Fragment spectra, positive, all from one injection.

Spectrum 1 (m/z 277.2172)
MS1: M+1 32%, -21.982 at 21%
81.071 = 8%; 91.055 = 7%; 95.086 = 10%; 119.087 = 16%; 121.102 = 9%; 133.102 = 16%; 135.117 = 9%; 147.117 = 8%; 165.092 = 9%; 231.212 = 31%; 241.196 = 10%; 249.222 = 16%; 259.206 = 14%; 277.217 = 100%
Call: The ion is C18H29O2+. Confidence 1.00. Retention time: 125 s. CE 25.
Fragment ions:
- 81.071: C6H9+
- 91.055: C7H7+
- 95.086: C7H11+
- 119.087: C9H11+
- 121.102: C9H13+
- 133.102: C10H13+
- 135.117: C10H15+
- 147.117: C11H15+
- 165.092: C10H13O2+
- 277.217: C18H29O2+ precursor

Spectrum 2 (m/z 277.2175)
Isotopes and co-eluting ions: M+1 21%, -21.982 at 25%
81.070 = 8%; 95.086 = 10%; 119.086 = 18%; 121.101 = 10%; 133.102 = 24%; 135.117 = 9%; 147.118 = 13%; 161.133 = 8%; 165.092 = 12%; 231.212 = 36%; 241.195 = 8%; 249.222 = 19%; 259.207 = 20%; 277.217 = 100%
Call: The ion is C18H29O2+. Confidence 1.00. Retention time: 118 s. CE 25.
Fragment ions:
- 81.070: C6H9+
- 95.086: C7H11+
- 119.086: C9H11+
- 121.101: C9H13+
- 133.102: C10H13+
- 147.118: C11H15+
- 161.133: C12H17+
- 165.092: C10H13O2+
- 259.207: C18H27O+ loss of H2O
- 277.217: C18H29O2+ precursor

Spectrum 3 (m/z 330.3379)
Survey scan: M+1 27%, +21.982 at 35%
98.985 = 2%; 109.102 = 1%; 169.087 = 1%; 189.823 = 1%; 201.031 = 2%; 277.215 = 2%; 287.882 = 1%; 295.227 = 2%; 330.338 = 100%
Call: Tentative composition C20H44NO2+. A better scan would help confirm this. Retention time: 123 s. CE 25.

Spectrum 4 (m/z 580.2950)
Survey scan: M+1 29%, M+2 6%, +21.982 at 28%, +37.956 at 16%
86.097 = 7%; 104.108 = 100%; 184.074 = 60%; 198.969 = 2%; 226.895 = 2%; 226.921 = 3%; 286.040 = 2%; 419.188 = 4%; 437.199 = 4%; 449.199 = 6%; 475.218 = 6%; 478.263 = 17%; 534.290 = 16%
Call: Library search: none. Candidate ion formulas, none certain: C33H42NO8+ (79% of fragment height). By mass alone: 104.108 C5H14NO+, 86.097 C5H12N+. Retention time: 120 s. CE 25.

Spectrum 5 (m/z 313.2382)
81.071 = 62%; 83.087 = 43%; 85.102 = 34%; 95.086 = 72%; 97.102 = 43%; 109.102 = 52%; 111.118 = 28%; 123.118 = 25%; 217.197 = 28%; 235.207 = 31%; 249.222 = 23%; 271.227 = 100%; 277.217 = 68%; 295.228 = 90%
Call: The ion is C18H33O4+. A better scan would help confirm this. Confidence 0.96. The spectrum may be mixed. Retention time: 123 s. CE 25.
Fragment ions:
- 81.071: C6H9+
- 83.087: C6H11+
- 85.102: C6H13+
- 95.086: C7H11+
- 97.102: C7H13+
- 109.102: C8H13+
- 111.118: C8H15+
- 123.118: C9H15+
- 217.197: C16H25+ loss of C2H8O4
- 235.207: C16H27O+ loss of C2H6O3

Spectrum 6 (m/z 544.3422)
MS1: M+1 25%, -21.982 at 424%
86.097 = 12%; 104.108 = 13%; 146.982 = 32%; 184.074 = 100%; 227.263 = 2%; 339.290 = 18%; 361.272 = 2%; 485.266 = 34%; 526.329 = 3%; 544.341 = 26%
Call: Tentative composition C26H52NNaO7P+. Another ion of the same compound would help confirm this. Confidence 0.79. Retention time: 119 s. CE 25.
Fragment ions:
- 86.097: C5H12N+
- 104.108: C5H14NO+
- 146.982: C2H5NaO4P+
- 339.290: C19H40NaO3+
- 544.341: C26H52NNaO7P+ precursor

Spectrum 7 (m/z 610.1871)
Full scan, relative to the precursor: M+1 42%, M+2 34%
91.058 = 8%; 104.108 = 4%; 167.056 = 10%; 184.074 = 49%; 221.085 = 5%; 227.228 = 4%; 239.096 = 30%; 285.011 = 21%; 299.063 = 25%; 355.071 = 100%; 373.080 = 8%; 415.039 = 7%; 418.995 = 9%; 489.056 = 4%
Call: Reads as siloxane background ion. Confidence 0.95. Retention time: 123 s. CE 25.

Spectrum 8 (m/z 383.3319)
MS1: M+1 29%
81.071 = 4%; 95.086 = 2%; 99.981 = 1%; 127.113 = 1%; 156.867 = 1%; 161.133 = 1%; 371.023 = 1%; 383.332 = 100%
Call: Tentative composition C27H43O+. Confidence 0.66. Retention time: 125 s. CE 25.
Ranked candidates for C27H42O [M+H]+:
- 3,5-cholestadien-7-one, CC(C)CCCC(C)C1CCC2C3C(=O)C=C4C=CCCC4(C)C3CCC12C 42%
- CC(C)CCCC(C)C1CCC2C3C(C=O)=C4C=CCCC4(C)C3CCC12C 3%
- something else 55%
Fragment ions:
- 81.071: C6H9+
- 95.086: C7H11+
- 127.113: C8H15O+
- 161.133: C12H17+
- 383.332: C27H43O+ precursor

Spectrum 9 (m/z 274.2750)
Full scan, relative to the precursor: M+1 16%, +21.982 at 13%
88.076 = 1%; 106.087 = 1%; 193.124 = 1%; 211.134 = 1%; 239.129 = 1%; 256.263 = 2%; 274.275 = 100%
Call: The ion is C16H36NO2+. Retention time: 124 s. CE 25.

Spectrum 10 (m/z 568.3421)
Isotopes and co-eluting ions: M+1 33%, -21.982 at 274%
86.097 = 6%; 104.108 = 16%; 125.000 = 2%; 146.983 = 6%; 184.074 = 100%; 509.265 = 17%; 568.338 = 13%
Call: Probably LPC 22:6, C30H50NO7P, as [M+H]+. Confidence 0.83. Retention time: 119 s. CE 25.
Fragment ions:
- 86.097: C5H12N+
- 104.108: C5H14NO+
- 184.074: C5H15NO4P+
- 568.338: C30H51NO7P+ precursor

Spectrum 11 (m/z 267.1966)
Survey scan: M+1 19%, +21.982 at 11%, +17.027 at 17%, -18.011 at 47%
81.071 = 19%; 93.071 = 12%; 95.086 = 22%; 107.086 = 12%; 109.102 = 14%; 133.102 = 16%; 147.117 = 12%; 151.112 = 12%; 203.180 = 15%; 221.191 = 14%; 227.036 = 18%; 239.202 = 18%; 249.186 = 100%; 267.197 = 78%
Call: The ion is C16H27O3+. Retention time: 122 s. CE 25.

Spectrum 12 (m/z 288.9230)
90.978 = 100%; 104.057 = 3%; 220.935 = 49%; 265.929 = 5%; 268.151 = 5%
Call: Reads as inorganic or metal-containing ion. Confidence 0.65. Retention time: 127 s. CE 25.

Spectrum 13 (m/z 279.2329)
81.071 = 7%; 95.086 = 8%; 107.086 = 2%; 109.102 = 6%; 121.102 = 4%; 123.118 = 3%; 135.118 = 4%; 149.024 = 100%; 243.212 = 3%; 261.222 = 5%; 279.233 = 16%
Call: The ion is C18H31O2+. Some main peaks are unassigned, so the spectrum may be mixed. The spectrum may be mixed. Retention time: 123 s. CE 25.

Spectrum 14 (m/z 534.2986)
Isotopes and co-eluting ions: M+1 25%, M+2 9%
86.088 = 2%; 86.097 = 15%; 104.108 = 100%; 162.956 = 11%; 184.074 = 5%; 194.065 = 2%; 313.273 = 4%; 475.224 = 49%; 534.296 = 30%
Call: Probably LPC 16:0, C24H50NO7P, as [M+K]+. Confidence 0.81. Retention time: 118 s. CE 25.
Fragment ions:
- 86.097: C5H12N+
- 104.108: C5H14NO+
- 162.956: C2H5KO4P+
- 534.296: C24H50KNO7P+ precursor

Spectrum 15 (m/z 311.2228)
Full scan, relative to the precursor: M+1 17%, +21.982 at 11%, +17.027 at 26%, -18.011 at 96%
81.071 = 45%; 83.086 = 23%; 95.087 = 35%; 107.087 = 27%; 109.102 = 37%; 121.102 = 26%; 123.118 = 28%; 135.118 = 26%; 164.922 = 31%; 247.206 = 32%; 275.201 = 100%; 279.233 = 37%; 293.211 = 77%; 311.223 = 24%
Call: The ion is C18H31O4+. Confidence 1.00. Retention time: 121 s. CE 25.
Fragment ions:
- 81.071: C6H9+
- 83.086: C6H11+
- 95.087: C7H11+
- 107.087: C8H11+
- 109.102: C8H13+
- 121.102: C9H13+
- 123.118: C9H15+
- 135.118: C10H15+
- 311.223: C18H31O4+ precursor

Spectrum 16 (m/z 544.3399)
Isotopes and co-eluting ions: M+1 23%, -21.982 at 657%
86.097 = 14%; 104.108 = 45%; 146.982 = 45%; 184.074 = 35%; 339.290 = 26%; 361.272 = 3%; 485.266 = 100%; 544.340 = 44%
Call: The ion is C26H52NNaO7P+. Class: Glycerophospholipids. Confidence 1.00. Retention time: 126 s. CE 25.
Fragment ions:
- 86.097: C5H12N+
- 104.108: C5H14NO+
- 146.982: C2H5NaO4P+
- 339.290: C19H40NaO3+
- 544.340: C26H52NNaO7P+ precursor

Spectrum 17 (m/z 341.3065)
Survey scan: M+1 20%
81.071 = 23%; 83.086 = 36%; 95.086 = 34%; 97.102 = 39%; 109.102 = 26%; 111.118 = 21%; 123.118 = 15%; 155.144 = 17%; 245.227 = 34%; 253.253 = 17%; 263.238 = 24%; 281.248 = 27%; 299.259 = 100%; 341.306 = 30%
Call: Ion C21H41O3+, likely [M+H]+ of C21H40O3; structure open. Confidence 0.82. Retention time: 118 s. CE 25.
Fragment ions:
- 81.071: C6H9+
- 83.086: C6H11+
- 95.086: C7H11+
- 97.102: C7H13+
- 109.102: C8H13+
- 111.118: C8H15+
- 123.118: C9H15+
- 155.144: C10H19O+
- 341.306: C21H41O3+ precursor

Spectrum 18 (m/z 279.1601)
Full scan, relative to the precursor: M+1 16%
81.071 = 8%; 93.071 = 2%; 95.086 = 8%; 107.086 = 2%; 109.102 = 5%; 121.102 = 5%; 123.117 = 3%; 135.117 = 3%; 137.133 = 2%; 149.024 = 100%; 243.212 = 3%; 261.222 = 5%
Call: Ion C16H23O4+, likely [M+H]+ of C16H22O4; structure open. Class: Benzene and substituted derivatives. Confidence 1.00. Retention time: 128 s. CE 25.
Ranked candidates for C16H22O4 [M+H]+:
- Dibutyl phthalate, CCCCOC(=O)c1ccccc1C(=O)OCCCC 30%
- Diisobutyl phthalate, CC(C)COC(=O)c1ccccc1C(=O)OCC(C)C 6%
- something else 64%
Fragment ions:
- 81.071: C6H9+
- 95.086: C7H11+
- 109.102: C8H13+
- 121.102: C9H13+
- 149.024: C8H5O3+

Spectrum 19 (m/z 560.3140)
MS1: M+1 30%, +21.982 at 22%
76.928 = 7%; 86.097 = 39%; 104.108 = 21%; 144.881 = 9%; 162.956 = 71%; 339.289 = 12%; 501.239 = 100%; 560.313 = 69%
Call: The ion is C26H52KNO7P+. Class: Glycerophospholipids. A better scan would help confirm this. Confidence 0.94. Retention time: 122 s. CE 25.
Fragment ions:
- 86.097: C5H12N+
- 104.108: C5H14NO+
- 162.956: C2H5KO4P+
- 560.313: C26H52KNO7P+ precursor

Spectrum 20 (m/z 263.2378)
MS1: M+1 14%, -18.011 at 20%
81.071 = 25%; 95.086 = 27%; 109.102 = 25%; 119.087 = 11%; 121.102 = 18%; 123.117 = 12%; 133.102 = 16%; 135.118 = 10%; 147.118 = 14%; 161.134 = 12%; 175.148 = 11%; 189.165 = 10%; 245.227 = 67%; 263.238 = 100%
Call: The ion is C18H31O+. Class: Fatty Acyls. Confidence 1.00. Retention time: 127 s. CE 25.
Fragment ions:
- 81.071: C6H9+
- 95.086: C7H11+
- 109.102: C8H13+
- 119.087: C9H11+
- 121.102: C9H13+
- 123.117: C9H15+
- 133.102: C10H13+
- 135.118: C10H15+
- 147.118: C11H15+
- 161.134: C12H17+
- 189.165: C14H21+ loss of C4H10O
- 263.238: C18H31O+ precursor

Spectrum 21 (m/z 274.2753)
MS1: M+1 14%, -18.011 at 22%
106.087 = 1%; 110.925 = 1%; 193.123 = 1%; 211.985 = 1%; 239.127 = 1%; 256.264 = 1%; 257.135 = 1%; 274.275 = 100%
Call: The ion is C16H36NO2+. Retention time: 117 s. CE 25.

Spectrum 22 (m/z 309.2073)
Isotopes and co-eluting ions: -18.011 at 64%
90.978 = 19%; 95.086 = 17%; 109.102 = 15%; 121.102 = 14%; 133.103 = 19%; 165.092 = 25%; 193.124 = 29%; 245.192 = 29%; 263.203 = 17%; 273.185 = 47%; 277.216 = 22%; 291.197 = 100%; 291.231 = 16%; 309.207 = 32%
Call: The ion is C18H29O4+. Retention time: 128 s. CE 25.

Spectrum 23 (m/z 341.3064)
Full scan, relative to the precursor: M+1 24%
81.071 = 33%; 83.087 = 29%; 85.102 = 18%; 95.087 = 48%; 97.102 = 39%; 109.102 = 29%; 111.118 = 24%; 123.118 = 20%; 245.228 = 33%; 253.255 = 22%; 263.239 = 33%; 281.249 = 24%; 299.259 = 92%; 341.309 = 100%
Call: Ion C21H41O3+, likely [M+H]+ of C21H40O3; structure open. Confidence 0.83. Retention time: 126 s. CE 25.
Fragment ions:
- 81.071: C6H9+
- 83.087: C6H11+
- 85.102: C6H13+
- 95.087: C7H11+
- 97.102: C7H13+
- 109.102: C8H13+
- 111.118: C8H15+
- 123.118: C9H15+
- 245.228: C18H29+ loss of C3H12O3
- 253.255: C17H33O+ loss of C4H8O2
- 263.239: C18H31O+ loss of C3H10O2
- 281.249: C18H33O2+ loss of C3H8O
- 341.309: C21H41O3+ precursor

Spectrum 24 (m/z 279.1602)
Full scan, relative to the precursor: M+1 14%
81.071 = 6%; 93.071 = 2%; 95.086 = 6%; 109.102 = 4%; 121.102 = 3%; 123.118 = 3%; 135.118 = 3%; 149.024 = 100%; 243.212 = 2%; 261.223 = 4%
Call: Ion C16H23O4+, likely [M+H]+ of C16H22O4; structure open. Class: Benzene and substituted derivatives. Confidence 0.96. Retention time: 122 s. CE 25.
Ranked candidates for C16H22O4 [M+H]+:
- Dibutyl phthalate, CCCCOC(=O)c1ccccc1C(=O)OCCCC 30%
- Diisobutyl phthalate, CC(C)COC(=O)c1ccccc1C(=O)OCC(C)C 7%
- MEHP, CCCCC(CC)COC(=O)c1ccccc1C(=O)O 5%
- something else 58%
Fragment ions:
- 81.071: C6H9+
- 95.086: C7H11+
- 109.102: C8H13+
- 149.024: C8H5O3+

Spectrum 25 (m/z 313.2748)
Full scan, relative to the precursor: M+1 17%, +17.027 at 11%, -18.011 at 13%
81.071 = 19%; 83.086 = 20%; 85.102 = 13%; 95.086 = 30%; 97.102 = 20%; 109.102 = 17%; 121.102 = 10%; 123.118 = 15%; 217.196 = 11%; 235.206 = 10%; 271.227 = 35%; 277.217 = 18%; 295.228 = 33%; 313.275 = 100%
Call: The ion is C19H37O3+. Confidence 0.99. Retention time: 122 s. CE 25.
Fragment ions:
- 81.071: C6H9+
- 83.086: C6H11+
- 85.102: C6H13+
- 95.086: C7H11+
- 97.102: C7H13+
- 109.102: C8H13+
- 121.102: C9H13+
- 123.118: C9H15+
- 313.275: C19H37O3+ precursor

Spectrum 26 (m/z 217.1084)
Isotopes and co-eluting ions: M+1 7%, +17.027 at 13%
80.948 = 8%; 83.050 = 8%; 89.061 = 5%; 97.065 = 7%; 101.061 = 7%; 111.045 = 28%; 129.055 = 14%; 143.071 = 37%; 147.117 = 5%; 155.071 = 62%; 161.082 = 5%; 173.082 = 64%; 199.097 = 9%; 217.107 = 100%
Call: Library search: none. Formula: undetermined. By mass alone: 111.045 C6H7O2+, 101.061 C5H9O2+, 97.065 C6H9O+, 89.061 C4H9O2+, 83.050 C5H7O+. Retention time: 120 s. CE 25.

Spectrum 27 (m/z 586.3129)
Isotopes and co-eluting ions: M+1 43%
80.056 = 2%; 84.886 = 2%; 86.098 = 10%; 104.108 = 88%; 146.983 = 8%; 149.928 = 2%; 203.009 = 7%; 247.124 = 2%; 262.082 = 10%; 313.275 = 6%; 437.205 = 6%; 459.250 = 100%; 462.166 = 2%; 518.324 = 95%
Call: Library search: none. Formula: undetermined. By mass alone: 104.108 C5H14NO+, 86.098 C5H12N+. Retention time: 120 s. CE 25.

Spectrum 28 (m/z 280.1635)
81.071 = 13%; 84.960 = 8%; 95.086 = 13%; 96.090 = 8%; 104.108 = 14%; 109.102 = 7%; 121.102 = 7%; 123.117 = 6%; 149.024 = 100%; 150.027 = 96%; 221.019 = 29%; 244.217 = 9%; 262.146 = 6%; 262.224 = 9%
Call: The ion is C16H23O4+. The selected precursor is its M+1 isotope peak. Retention time: 127 s. CE 25.

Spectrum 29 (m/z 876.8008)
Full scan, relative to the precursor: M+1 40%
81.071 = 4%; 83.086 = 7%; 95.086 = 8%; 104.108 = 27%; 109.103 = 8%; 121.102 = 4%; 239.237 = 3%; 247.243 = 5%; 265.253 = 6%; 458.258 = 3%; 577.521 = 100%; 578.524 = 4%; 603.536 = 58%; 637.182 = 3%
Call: The ion is C55H106NO6+. Retention time: 128 s. CE 25.

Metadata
Sample origin: Mus musculus
Acquired on: Thermo Q Exactive Plus Orbitrap
Time: 16 weeks
Method: positive mode, reversed phase C18
Genotype: LBP overexpression knock-in (LBP KI/KI)
Treatment: normal diet
Material: liver
This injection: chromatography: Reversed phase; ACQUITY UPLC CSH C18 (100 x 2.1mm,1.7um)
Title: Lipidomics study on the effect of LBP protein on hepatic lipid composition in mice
